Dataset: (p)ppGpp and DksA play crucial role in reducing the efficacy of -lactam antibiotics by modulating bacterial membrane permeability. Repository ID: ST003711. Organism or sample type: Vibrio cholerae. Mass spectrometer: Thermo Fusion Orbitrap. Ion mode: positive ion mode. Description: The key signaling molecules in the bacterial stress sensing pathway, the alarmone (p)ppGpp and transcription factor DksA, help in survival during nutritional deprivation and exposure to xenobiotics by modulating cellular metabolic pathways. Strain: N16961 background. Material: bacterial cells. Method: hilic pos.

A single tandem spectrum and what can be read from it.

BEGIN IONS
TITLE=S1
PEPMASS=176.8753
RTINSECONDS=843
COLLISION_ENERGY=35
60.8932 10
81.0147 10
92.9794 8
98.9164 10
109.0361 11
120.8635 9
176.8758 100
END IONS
Reads as inorganic or metal-containing ion. (p = 0.65)
